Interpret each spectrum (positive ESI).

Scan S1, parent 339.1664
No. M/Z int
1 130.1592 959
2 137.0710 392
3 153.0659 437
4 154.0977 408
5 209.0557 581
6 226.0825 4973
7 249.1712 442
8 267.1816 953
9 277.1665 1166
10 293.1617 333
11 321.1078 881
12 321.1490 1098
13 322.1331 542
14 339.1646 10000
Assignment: Candidate ion formulas, none certain: C15H23N4O5+ (score 0.67, explains 69%). The first would be C15H22N4O5 as [M+H]+. If C15H23N4O5+: assigned ions: 293.1617 C14H21N4O3+, 277.1665 C14H21N4O2+, 267.1816 C13H23N4O2+, 249.1712 C13H21N4O+, 226.0825 C9H12N3O4+, 209.0557 C9H9N2O4+, 154.0977 C7H12N3O+, 153.0659 C7H9N2O2+, 137.0710 C7H9N2O+. Elutes at 2.5 min.

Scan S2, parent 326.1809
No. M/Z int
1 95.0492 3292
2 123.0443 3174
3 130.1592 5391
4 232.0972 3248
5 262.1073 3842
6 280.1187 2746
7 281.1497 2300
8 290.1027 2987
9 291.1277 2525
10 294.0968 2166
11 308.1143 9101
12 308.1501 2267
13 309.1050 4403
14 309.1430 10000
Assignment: Ion formula probably C13H28NO8+. The call may need more than this one scan. Elutes at 2.5 min.

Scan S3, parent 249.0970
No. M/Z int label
1 75.0443 1407 C3H7O2+
2 83.0494 9373 C5H7O+
3 85.0286 4477 C4H5O2+
4 87.0441 1008 C4H7O2+
5 101.0598 1672 C5H9O2+
6 111.0442 7090 C6H7O2+
7 129.0547 7004 C6H9O3+
8 143.0705 1170 C7H11O3+
9 147.0654 1021 C6H11O4+
10 153.0551 1001 C8H9O3+ loss of C2H8O4
11 161.0805 1055 C7H13O4+ loss of C3H4O3
12 171.0654 7274 C8H11O4+ loss of C2H6O3
13 189.0764 1450 C8H13O5+ loss of C2H4O2
14 231.1131 10000
Assignment: Likely formula C10H16O7 ([M+H]+, ion C10H17O7+). Elutes at 2.5 min.

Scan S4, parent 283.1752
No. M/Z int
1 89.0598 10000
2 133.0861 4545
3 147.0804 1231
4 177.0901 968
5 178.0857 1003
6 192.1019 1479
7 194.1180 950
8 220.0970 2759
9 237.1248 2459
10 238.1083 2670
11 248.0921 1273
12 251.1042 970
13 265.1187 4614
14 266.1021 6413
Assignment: Small ions: 133.0861 C6H13O3+, 89.0598 C4H9O2+. Commonly read as 133.0861 (polyethylene glycol unit), 89.0598 (polyethylene glycol unit), though other structures fit. Elutes at 2.6 min.

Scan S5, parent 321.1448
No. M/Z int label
1 130.1591 3564
2 245.0952 1230
3 259.1063 1635
4 260.0919 1592 C14H14NO4+ loss of C2H7NO
5 261.1236 2448 C14H17N2O3+ loss of C2H4O2
6 263.1026 2773 C13H15N2O4+ loss of C3H6O
7 277.1183 4504 C14H17N2O4+ loss of C2H4O
8 287.1017 2203
9 291.0977 3262 C14H15N2O5+ loss of C2H6
10 291.1335 1829 C15H19N2O4+ loss of CH2O
11 305.1129 10000 C15H17N2O5+ loss of CH4
12 305.1494 4675
13 306.0978 2208
14 306.1388 2196
Assignment: The ion is C16H21N2O5+. A better scan would help confirm this. Elutes at 2.6 min.

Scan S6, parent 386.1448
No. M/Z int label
1 130.1592 10000
2 131.0704 1935 C6H11O3+
3 141.0551 1724 C7H9O3+
4 259.0970 3210 C15H15O4+
5 287.0918 3435 C16H15O5+ loss of CH9NO4
6 287.1281 1790
7 305.1028 5073 C16H17O6+ loss of CH7NO3
8 315.1233 1924
9 323.1145 3218
10 333.0975 5415 C17H17O7+ loss of 2 H2O + NH3
11 333.1342 3047
12 351.1088 8892 C17H19O8+ loss of H2O + NH3
13 351.1451 2654
14 369.1200 5396
Assignment: Likely formula C17H20O9 ([M+NH4]+, ion C17H24NO9+). Elutes at 2.7 min.

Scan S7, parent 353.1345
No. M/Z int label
1 130.1592 4474
2 138.0551 1200 C7H8NO2+
3 164.0705 1542 C9H10NO2+
4 289.1171 1706
5 291.1342 1466 C15H19N2O4+ loss of CH2O3
6 293.1128 1162 C14H17N2O5+ loss of C2H4O2
7 307.1285 2293 C15H19N2O5+ loss of CH2O2
8 317.1125 2519
9 318.0983 2139 C16H16NO6+ loss of H2O + NH3
10 335.1241 10000 C16H19N2O6+ loss of H2O
11 335.1616 1870
12 336.1062 2477
13 336.1474 1927
14 353.1337 9344 precursor
Assignment: Ion formula probably C16H21N2O7+. Elutes at 2.7 min.

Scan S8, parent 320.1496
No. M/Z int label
1 96.0809 266 C6H10N+
2 130.1591 799
3 202.1227 771 C13H16NO+
4 202.1586 366 C14H20N+
5 230.1542 6582 C15H20NO+ loss of C2H2O4
6 239.0910 409 C12H15O5+ loss of C5H7N
7 240.1388 484 C16H18NO+ loss of CH4O4
8 257.1016 303
9 258.1491 2456 C16H20NO2+ loss of CH2O3
10 267.0865 458
11 276.1600 1045 C16H22NO3+ loss of CO2
12 285.0970 627
13 302.1150 1180 C17H18O5+•
14 320.1499 10000 precursor
Assignment: Likely formula C17H21NO5 ([M+H]+, ion C17H22NO5+). Elutes at 2.7 min.

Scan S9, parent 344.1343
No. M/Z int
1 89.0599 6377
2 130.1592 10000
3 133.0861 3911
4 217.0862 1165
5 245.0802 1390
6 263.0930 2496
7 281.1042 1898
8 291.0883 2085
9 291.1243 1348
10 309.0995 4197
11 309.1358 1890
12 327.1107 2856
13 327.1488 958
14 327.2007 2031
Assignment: Likely formula C15H18O8 ([M+NH4]+, ion C15H22NO8+). Elutes at 2.8 min.

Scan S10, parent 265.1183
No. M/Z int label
1 120.0809 3651 C8H10N+
2 192.1023 473 C11H14NO2+ loss of C2H3NO2
3 203.1189 547 C12H15N2O+ loss of CH2O3
4 219.1150 979
5 219.1500 1190
6 220.0964 453 C12H14NO3+ loss of CH3NO
7 229.0996 510
8 233.0927 371 C12H13N2O3+ loss of CH4O
9 233.1286 388
10 237.1238 732 C12H17N2O3+ loss of CO
11 247.1081 3631 C13H15N2O3+ loss of H2O
12 247.1443 4932
13 248.0912 564 C13H14NO4+ loss of NH3
14 265.1188 10000 precursor
Assignment: The ion is C13H17N2O4+. Elutes at 2.8 min.

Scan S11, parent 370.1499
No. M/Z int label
1 85.0286 2499 C4H5O2+
2 99.0442 3474 C5H7O2+
3 111.0442 2854 C6H7O2+
4 261.1109 2147
5 271.0970 2676 C16H15O4+ loss of CH9NO4
6 289.1081 4268 C16H17O5+ loss of CH7NO3
7 307.1210 4304
8 317.1031 4124 C17H17O6+ loss of 2 H2O + NH3
9 317.1393 2942
10 335.1147 9414
11 335.1502 2925
12 352.1028 3223
13 352.1399 4187 C17H22NO7+ loss of H2O
14 353.1272 10000
Assignment: The ion is C17H24NO8+. Elutes at 2.9 min.

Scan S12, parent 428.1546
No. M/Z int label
1 83.0494 2170 C5H7O+
2 111.0443 2219 C6H7O2+
3 301.1071 2815 C17H17O5+
4 329.1024 3860 C18H17O6+ loss of CH9NO4
5 329.1393 2563
6 347.1133 5586 C18H19O7+ loss of CH7NO3
7 357.0950 2454
8 357.1358 2336
9 365.1253 3679
10 375.1079 5649 C19H19O8+ loss of 2 H2O + NH3
11 375.1456 2888
12 393.1174 10000 C19H21O9+ loss of H2O + NH3
13 393.1579 2040
14 411.1309 5723
Assignment: Likely formula C19H22O10 ([M+NH4]+, ion C19H26NO10+). Elutes at 2.9 min.

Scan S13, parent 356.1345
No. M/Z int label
1 101.0598 3210 C5H9O2+
2 257.1184 3330
3 275.0921 5137 C15H15O5+ loss of CH7NO3
4 275.1281 4058
5 293.1042 4368
6 303.0868 4463 C16H15O6+ loss of 2 H2O + NH3
7 303.1230 5967
8 320.1143 3748
9 321.0981 9370 C16H17O7+ loss of H2O + NH3
10 321.1353 7700
11 338.1247 6597 C16H20NO7+ loss of H2O
12 339.1112 10000
13 339.1472 5239
14 356.1353 5884 precursor
Assignment: Ion formula probably C16H22NO8+. Elutes at 2.9 min.

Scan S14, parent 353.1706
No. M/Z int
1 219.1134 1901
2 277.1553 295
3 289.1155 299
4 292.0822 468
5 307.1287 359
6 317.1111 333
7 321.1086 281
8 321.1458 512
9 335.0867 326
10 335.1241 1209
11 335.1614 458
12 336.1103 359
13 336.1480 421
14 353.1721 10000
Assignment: Precursor loses H2O to 335.1614, C2H6O to 307.1287. Elutes at 2.9 min.

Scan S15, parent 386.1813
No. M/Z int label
1 215.1073 1958
2 259.0969 3132 C15H15O4+
3 287.0920 3477 C16H15O5+ loss of C2H13NO3
4 287.1281 2827 C17H19O4+ loss of CH9NO4
5 305.1024 5698 C16H17O6+ loss of C2H11NO2
6 305.1383 2808 C17H21O5+ loss of CH7NO3
7 315.1234 2489 C18H19O5+ loss of H9NO3
8 323.1127 4424 C16H19O7+ loss of C2H9NO
9 333.0973 5811
10 333.1342 4470 C18H21O6+ loss of 2 H2O + NH3
11 351.1082 10000
12 351.1449 4924 C18H23O7+ loss of H2O + NH3
13 369.1197 5967
14 369.1562 2288
Assignment: Likely formula C18H24O8 ([M+NH4]+, ion C18H28NO8+). Elutes at 2.9 min.

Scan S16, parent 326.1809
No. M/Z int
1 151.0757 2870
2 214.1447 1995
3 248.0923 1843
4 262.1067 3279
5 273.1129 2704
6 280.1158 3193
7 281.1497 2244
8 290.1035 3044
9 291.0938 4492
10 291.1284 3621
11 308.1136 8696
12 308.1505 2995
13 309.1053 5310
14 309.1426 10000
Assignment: Ion formula probably C13H28NO8+. The call may need more than this one scan. Elutes at 2.9 min.

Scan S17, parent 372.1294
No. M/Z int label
1 231.1019 2480 C14H15O3+
2 245.0813 2708 C14H13O4+
3 273.1123 5977
4 291.0866 5444 C15H15O6+ loss of CH7NO3
5 291.1231 5630
6 301.1070 3267
7 309.0972 4297 C15H17O7+ loss of CH5NO2
8 309.1349 3584
9 319.0812 4236 C16H15O7+ loss of 2 H2O + NH3
10 319.1179 7671
11 337.0921 8506 C16H17O8+ loss of H2O + NH3
12 337.1291 10000
13 355.1031 5186 C16H19O9+ loss of NH3
14 355.1413 5088
Assignment: The ion is C16H22NO9+. Elutes at 3.0 min.

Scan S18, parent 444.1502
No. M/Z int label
1 317.1021 3848 C17H17O6+
2 335.1127 2529 C17H19O7+
3 345.0969 4951 C18H17O7+ loss of CH9NO4
4 345.1345 4783
5 363.1072 6460 C18H19O8+ loss of CH7NO3
6 363.1452 2695
7 373.0874 2698
8 373.1310 4688
9 381.1165 4773
10 391.1016 7393 C19H19O9+ loss of 2 H2O + NH3
11 391.1407 5659
12 409.1079 10000
13 409.1537 3750
14 427.1163 3684
Assignment: Likely formula C19H22O11 ([M+NH4]+, ion C19H26NO11+). Elutes at 3.0 min.

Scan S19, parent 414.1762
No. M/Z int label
1 287.0917 3301 C16H15O5+
2 287.1276 3123 C17H19O4+
3 315.0867 3770 C17H15O6+ loss of C2H13NO3
4 315.1233 5972 C18H19O5+ loss of CH9NO4
5 333.0969 6870 C17H17O7+ loss of C2H11NO2
6 333.1343 5000 C18H21O6+ loss of CH7NO3
7 343.1182 4558 C19H19O6+ loss of H9NO3
8 351.1078 4478 C17H19O8+ loss of C2H9NO
9 361.0913 5830
10 361.1295 8379 C19H21O7+ loss of 2 H2O + NH3
11 379.1026 10000
12 379.1404 8223 C19H23O8+ loss of H2O + NH3
13 397.1069 6270
14 397.1631 3367
Assignment: Likely formula C19H24O9 ([M+NH4]+, ion C19H28NO9+). Elutes at 3.0 min.

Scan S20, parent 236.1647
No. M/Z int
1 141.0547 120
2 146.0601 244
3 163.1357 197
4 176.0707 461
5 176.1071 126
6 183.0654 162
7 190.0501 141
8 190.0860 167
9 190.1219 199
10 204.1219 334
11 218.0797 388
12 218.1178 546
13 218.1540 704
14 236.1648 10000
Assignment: The ion is C14H22NO2+. Elutes at 3.0 min.

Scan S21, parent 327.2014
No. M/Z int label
1 89.0599 10000 C4H9O2+
2 124.0760 410
3 133.0862 6221 C6H13O3+
4 177.1126 1073 C8H17O4+
5 191.1068 441
6 217.0860 424
7 264.1242 676
8 282.1346 539
9 291.1269 419
10 292.1200 1129
11 309.1071 445
12 309.1448 854
13 310.1270 1948
14 327.2015 1770 precursor
Assignment: [M+H]+ of C14H30O8; a weak lead is heptaethylene glycol, OCCOCCOCCOCCOCCOCCOCCO or something close to it. Elutes at 3.2 min.
Possible structures for C14H30O8 [M+H]+ (probability): heptaethylene glycol, OCCOCCOCCOCCOCCOCCOCCO 0.14; none of these 0.86

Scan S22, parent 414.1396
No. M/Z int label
1 269.1176 3132 C17H17O3+
2 287.0919 3245 C16H15O5+
3 287.1283 3550 C17H19O4+
4 315.1231 5684
5 333.0971 5435 C17H17O7+ loss of CH7NO3
6 333.1339 5747
7 343.1183 4124
8 351.1080 4556 C17H19O8+ loss of CH5NO2
9 361.0914 5039 C18H17O8+ loss of 2 H2O + NH3
10 361.1294 8203
11 379.1021 9604 C18H19O9+ loss of H2O + NH3
12 379.1405 10000
13 397.1052 5444
14 397.1602 4536
Assignment: Likely formula C18H20O10 ([M+NH4]+, ion C18H24NO10+). Elutes at 3.2 min.

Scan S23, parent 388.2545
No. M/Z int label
1 89.0599 10000 C4H9O2+
2 133.0861 6953 C6H13O3+
3 177.1124 1774 C8H17O4+
4 261.1123 640
5 289.1074 1033
6 307.0816 546
7 307.1180 1204
8 317.1022 723
9 325.1285 688
10 335.1127 1589
11 353.0857 637
12 353.1236 1853
13 371.1339 699
14 371.2280 2549 C16H35O9+ loss of NH3
Assignment: [M+NH4]+ of C16H34O9; best candidate, uncertain: Octaethylene glycol, OCCOCCOCCOCCOCCOCCOCCOCCO. Elutes at 3.3 min.
Possible structures for C16H34O9 [M+NH4]+ (probability): Octaethylene glycol, OCCOCCOCCOCCOCCOCCOCCOCCO 0.61; none of these 0.39

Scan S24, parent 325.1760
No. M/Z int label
1 140.0708 420 C7H10NO2+
2 183.0766 257 C8H11N2O3+
3 251.1395 2507 C13H19N2O3+ loss of C3H6O2
4 262.1073 312 C14H16NO4+ loss of C2H9NO
5 266.1629 2045 C14H22N2O3+•
6 279.1353 316
7 280.1183 249 C14H18NO5+ loss of C2H7N
8 289.1152 286
9 290.1029 225
10 293.1131 226
11 307.1284 839
12 308.1137 517
13 310.1527 1718 C15H22N2O5+•
14 325.1764 10000 precursor
Assignment: Ion formula probably C16H25N2O5+. Elutes at 3.3 min.

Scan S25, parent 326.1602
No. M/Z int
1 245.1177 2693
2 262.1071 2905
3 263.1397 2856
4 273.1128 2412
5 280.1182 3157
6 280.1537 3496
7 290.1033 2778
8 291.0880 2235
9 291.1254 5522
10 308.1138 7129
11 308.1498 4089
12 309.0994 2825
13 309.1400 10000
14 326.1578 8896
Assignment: Precursor loses H2O to 308.1498, C2H6O to 280.1182. Elutes at 3.4 min.

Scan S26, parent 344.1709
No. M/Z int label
1 217.0869 2329 C13H13O3+
2 235.0966 2932 C13H15O4+
3 245.0813 2469 C14H13O4+ loss of C2H13NO3
4 245.1177 3981 C15H17O3+ loss of CH9NO4
5 263.0919 6332 C14H15O5+ loss of C2H11NO2
6 263.1280 4349 C15H19O4+ loss of CH7NO3
7 273.1126 2938 C16H17O4+ loss of H9NO3
8 281.1025 5982 C14H17O6+ loss of C2H9NO
9 291.0866 4833
10 291.1231 6100 C16H19O5+ loss of 2 H2O + NH3
11 309.0972 10000
12 309.1338 8576 C16H21O6+ loss of H2O + NH3
13 327.1084 6507
14 327.1450 4908 C16H23O7+ loss of NH3
Assignment: The ion is C16H26NO7+. Elutes at 3.4 min.

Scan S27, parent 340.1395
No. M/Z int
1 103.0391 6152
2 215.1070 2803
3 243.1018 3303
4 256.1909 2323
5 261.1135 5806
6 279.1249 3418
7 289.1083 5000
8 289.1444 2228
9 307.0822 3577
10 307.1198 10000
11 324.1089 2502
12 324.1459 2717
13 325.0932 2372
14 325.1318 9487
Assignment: Ion formula probably C16H22NO7+. Elutes at 3.4 min.

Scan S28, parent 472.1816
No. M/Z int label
1 313.1069 3162 C18H17O5+
2 327.1236 3213 C19H19O5+
3 345.1343 4236 C19H21O6+
4 355.1175 3408 C20H19O6+
5 359.1129 2673 C19H19O7+
6 373.1287 6592 C20H21O7+ loss of CH9NO4
7 391.1010 2881
8 391.1423 6660
9 401.1190 4236
10 401.1619 2756
11 409.1565 2971
12 419.1340 9746 C21H23O9+ loss of 2 H2O + NH3
13 437.1484 10000
14 455.1599 3481
Assignment: Likely formula C21H26O11 ([M+NH4]+, ion C21H30NO11+). Elutes at 3.6 min.

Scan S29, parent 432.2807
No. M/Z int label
1 87.0443 615 C4H7O2+
2 89.0599 10000 C4H9O2+
3 133.0861 6699 C6H13O3+
4 177.1125 1609 C8H17O4+
5 333.0970 357
6 333.1340 569
7 351.1076 625
8 351.1447 459
9 361.1289 465
10 379.1019 480
11 379.1398 666
12 397.1122 500
13 397.1503 547
14 415.2542 1832 C18H39O10+ loss of NH3
Assignment: Ion formula probably C18H42NO10+. Another ion of the same compound would help confirm this. Elutes at 3.7 min.

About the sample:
Source given for the study: Ocean Environmental Samples
Mass spectrometer: Q Exactive
Method: Q Exactive LC-MS
Project: 220420 PlumesBlooms EnvMetabOrbi
Tags: Ocean
